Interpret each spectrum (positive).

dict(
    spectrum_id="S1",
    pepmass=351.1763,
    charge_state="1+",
    msms=[(60.0601,65),(70.0653,433,"C4H8N+"),(72.0811,76,"C4H10N+"),(84.0441,77,"C4H6NO+"),(84.0807,427,"C5H10N+"),(86.0963,330,"C5H12N+"),(97.0284,81,"C5H5O2+"),(110.0711,116),(120.0808,117,"C8H10N+"),(129.1022,160,"C6H13N2O+"),(130.0862,137,"C6H12NO2+"),(154.0502,130,"C7H8NO3+"),(164.1069,318,"C10H14NO+"),(169.8987,67),(213.1229,110,"C10H17N2O3+"),(267.1326,999,"C13H19N2O4+"),(297.1447,239,"C14H21N2O5+"),(315.1530,154)]
)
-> Best ion formula, uncertain: C14H27N2O8+. The call may need more than this one scan. (p = 0.58). Retention time: 27 s.

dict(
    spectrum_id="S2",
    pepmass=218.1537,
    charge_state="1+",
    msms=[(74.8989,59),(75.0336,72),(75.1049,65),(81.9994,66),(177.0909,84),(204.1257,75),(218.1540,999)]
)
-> Best ion formula, uncertain: C14H20NO+. Retention time: 243 s.

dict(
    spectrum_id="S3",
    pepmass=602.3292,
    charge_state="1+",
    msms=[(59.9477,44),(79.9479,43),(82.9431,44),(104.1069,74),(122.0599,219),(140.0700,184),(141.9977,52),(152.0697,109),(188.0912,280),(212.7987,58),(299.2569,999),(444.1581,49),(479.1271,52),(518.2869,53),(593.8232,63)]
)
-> Low-mass fragments fit 140.0700 C7H10NO2+, 122.0599 C7H8NO+, 104.1069 C5H14NO+. Formula candidates: C31H49NNaO9+, score 0.40. Retention time: 344 s.

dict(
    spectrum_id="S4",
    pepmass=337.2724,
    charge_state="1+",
    msms=[(55.0546,217,"C4H7+"),(57.0338,243,"C3H5O+"),(67.0544,513,"C5H7+"),(69.0701,516,"C5H9+"),(79.0545,72,"C6H7+"),(81.0700,755,"C6H9+"),(83.0855,214,"C6H11+"),(91.0541,62,"C7H7+"),(93.0697,165,"C7H9+"),(95.0853,531,"C7H11+"),(97.1013,82,"C7H13+"),(107.0853,98,"C8H11+"),(109.1011,334,"C8H13+"),(119.0849,97,"C9H11+"),(121.1013,95,"C9H13+"),(123.1162,60,"C9H15+"),(173.8243,49),(337.2735,999,"precursor")]
)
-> Likely the lipid MG 18:2 (C21H38O4, [M+H-H2O]+). (p = 0.89). Retention time: 364 s.

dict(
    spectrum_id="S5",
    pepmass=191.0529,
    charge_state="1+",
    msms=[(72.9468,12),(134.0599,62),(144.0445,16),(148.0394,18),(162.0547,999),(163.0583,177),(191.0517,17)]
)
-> C10H8NO3+; most likely C10H7NO3 as [M+H]+. No structure assigned. The selected precursor is its M+1 isotope peak. (p = 0.80). Retention time: 100 s.

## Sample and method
Species: Rattus
Acquired on: Q Exactive
Preparation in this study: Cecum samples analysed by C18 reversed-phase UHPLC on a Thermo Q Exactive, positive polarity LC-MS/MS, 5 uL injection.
Material: cecum
Method: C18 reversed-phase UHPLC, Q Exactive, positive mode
Title: SEED - Rat Cecum
MassIVE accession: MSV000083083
